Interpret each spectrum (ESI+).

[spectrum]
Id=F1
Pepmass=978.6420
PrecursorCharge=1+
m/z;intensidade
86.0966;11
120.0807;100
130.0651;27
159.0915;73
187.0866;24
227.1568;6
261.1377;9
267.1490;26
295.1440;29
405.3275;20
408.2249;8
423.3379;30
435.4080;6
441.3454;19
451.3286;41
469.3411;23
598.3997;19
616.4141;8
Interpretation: By mass alone: 130.0651 C9H8N+, 120.0807 C8H10N+, 86.0966 C5H12N+. Often a marker: 130.0651 (indole methylene), 120.0807 (phenylalanine immonium); isomers are possible. Formula: undetermined. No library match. Retention time: 5.9 min.

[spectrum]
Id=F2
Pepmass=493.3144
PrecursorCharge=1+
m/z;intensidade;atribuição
84.0809;20;C5H10N+
86.0963;6;C5H12N+
98.0601;5;C5H8NO+
125.1072;6;C7H13N2+
126.0547;11;C6H8NO2+
165.1019;13;C9H13N2O+
183.1490;23;C10H19N2O+
195.1489;18;C11H19N2O+
211.1440;34;
222.1601;18;C12H20N3O+
223.1438;6;
244.1647;17;
250.1544;11;
256.1653;25;
341.2184;12;C19H30N2NaO2+
353.2178;100;C20H30N2NaO2+
466.3021;86;C26H41N3NaO3+ (loss of HCN)
493.3125;69;precursor
Interpretation: Ion formula probably C27H42N4NaO3+. Retention time: 2.3 min.

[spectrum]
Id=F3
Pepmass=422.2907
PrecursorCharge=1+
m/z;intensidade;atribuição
109.1012;44;C8H13+
113.0960;5;C7H13O+
127.1116;100;C8H15O+
148.9901;6;
149.0233;51;C8H5O3+
167.0009;15;
Interpretation: Ion formula probably C24H40NO5+. Retention time: 5.6 min.

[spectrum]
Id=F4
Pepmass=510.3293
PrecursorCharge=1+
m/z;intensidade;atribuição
116.0705;19;C5H10NO2+
171.1488;16;C9H19N2O+
199.1440;13;C10H19N2O2+
213.1232;100;C10H17N2O3+
Interpretation: [M+H]+ of C25H43N5O6; probably CC(C)C(N)C(=O)NC(C(=O)NC(C(=O)N1CCCC1C(=O)N1CCCC1C(=O)O)C(C)C)C(C)C or a near isomer. Class: Polypeptides. Retention time: 2.3 min.
Structure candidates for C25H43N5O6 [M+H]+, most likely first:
CC(C)C(N)C(=O)NC(C(=O)NC(C(=O)N1CCCC1C(=O)N1CCCC1C(=O)O)C(C)C)C(C)C 77%
none of these 23%

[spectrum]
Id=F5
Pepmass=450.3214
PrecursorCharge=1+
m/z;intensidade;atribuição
109.1011;35;C8H13+
127.1117;100;C8H15O+
149.0235;60;C8H5O3+
354.0869;4;
Interpretation: Likely formula C26H40O5 ([M+NH4]+, ion C26H44NO5+). Retention time: 5.6 min.

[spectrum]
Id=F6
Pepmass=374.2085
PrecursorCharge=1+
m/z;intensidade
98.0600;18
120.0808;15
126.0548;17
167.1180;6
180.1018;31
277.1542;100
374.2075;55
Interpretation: By mass alone: 120.0808 C8H10N+. Often a marker: 120.0808 (phenylalanine immonium); isomers are possible. Candidate ion formulas, none certain: C20H28N3O4+ 0.27. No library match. Retention time: 2.5 min.

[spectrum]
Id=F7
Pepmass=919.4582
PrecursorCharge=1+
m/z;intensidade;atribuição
120.0805;26;C8H10N+
141.1019;23;C7H13N2O+
169.0972;27;C8H13N2O2+
245.1126;100;
263.1386;35;C14H19N2O3+
316.1651;9;C17H22N3O3+
360.1913;50;
392.1798;18;
560.2713;61;
Interpretation: Likely formula C46H62N8O12 ([M+H]+, ion C46H63N8O12+). Retention time: 2.1 min.

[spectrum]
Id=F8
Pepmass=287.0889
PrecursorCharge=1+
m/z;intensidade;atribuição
119.0488;35;C8H7O+
137.0208;100;C5H6NaO3+
255.0622;58;C13H12NaO4+ (loss of CH4O)
287.0883;33;precursor
Interpretation: Ion formula probably C14H16NaO5+. Retention time: 2.7 min.

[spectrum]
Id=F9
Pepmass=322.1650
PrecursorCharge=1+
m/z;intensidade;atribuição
133.0647;100;C9H9O+
155.0855;12;C12H11+
247.0963;45;C14H15O4+ (loss of C3H9NO)
276.2065;4;
Interpretation: Ion formula probably C17H24NO5+. Retention time: 2.3 min.

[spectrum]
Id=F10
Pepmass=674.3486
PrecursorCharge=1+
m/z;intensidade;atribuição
274.1508;3;
333.1891;18;
336.1523;2;
343.1738;4;
361.1840;4;
458.2356;3;
459.2232;3;
476.2470;5;
527.2909;2;
555.2888;10;
556.2728;9;
573.3000;14;
594.3375;5;
612.3483;23;C29H47N7NaO6+ (loss of CH2O3)
630.3239;2;
656.3370;29;C30H47N7NaO8+ (loss of H2O)
657.3209;29;C30H46N6NaO9+ (loss of NH3)
674.3477;100;precursor
Interpretation: Ion formula probably C30H49N7NaO9+. Retention time: 2.2 min.

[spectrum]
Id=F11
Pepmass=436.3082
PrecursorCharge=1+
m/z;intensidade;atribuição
109.1011;29;C8H13+
127.1117;61;C8H15O+
130.9799;5;C4H3O3S+
148.9903;64;C4H5O4S+
149.0232;48;
167.0007;100;C4H7O5S+
279.1257;5;C12H23O5S+
Interpretation: Ion formula probably C22H46NO5S+. Retention time: 5.6 min.

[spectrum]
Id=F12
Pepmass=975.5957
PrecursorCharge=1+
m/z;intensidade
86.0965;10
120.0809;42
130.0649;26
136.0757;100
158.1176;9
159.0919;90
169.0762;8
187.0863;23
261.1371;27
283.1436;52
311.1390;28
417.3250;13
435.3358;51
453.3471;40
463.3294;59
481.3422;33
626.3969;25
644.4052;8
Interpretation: By mass alone: 130.0649 C9H8N+, 120.0809 C8H10N+, 86.0965 C5H12N+. Often a marker: 130.0649 (indole methylene), 120.0809 (phenylalanine immonium); isomers are possible. Formula: undetermined. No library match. Retention time: 5.7 min.

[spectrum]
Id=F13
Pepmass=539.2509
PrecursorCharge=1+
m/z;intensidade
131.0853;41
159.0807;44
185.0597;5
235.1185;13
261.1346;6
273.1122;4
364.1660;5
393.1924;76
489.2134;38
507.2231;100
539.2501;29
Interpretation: Precursor loses CH4O to 507.2231, C6H10O4 to 393.1924. By mass alone: 131.0853 C10H11+. Candidate ion formulas, none certain: C27H39O11+ 0.19. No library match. Retention time: 2.5 min.

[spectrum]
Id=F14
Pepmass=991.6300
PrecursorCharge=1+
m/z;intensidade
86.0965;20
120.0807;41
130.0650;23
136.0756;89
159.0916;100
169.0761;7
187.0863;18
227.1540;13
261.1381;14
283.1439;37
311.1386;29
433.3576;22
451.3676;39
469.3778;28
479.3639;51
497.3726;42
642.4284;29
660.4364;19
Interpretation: By mass alone: 130.0650 C9H8N+, 120.0807 C8H10N+, 86.0965 C5H12N+. Often a marker: 130.0650 (indole methylene), 120.0807 (phenylalanine immonium), 86.0965 (leucine or isoleucine immonium); isomers are possible. Formula: undetermined. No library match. Retention time: 5.9 min.

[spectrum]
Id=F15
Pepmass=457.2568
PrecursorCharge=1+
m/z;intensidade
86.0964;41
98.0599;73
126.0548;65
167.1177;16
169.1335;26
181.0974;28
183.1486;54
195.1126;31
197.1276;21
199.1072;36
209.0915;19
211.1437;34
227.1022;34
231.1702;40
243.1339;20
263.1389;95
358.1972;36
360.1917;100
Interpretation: By mass alone: 86.0964 C5H12N+. Often a marker: 86.0964 (leucine or isoleucine immonium); isomers are possible. Formula: undetermined. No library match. Retention time: 2.2 min.

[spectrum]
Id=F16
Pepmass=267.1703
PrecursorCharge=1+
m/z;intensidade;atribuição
120.0808;1;C8H10N+
121.0845;2;C5H13O3+
130.0650;8;C9H8N+
136.0753;1;C8H10NO+
144.0805;5;C10H10N+
145.0842;2;
172.0755;4;C11H10NO+ (loss of C3H13NO2)
190.0861;8;C11H12NO2+ (loss of C3H11NO)
203.1541;2;C13H19N2+ (loss of CH2O2 + H2O)
221.1651;15;C13H21N2O+ (loss of CH2O2)
238.1429;2;C13H20NO3+ (loss of CH3N)
239.1746;1;C13H23N2O2+ (loss of CO)
249.1359;2;
249.1597;30;C14H21N2O2+ (loss of H2O)
267.1696;100;precursor
Interpretation: Likely formula C14H22N2O3 ([M+H]+, ion C14H23N2O3+). Retention time: 2.3 min.

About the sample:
Organism or sample type: Pseudomonas
Acquired on: Q Exactive
Data set: Fractions Pseudomonas
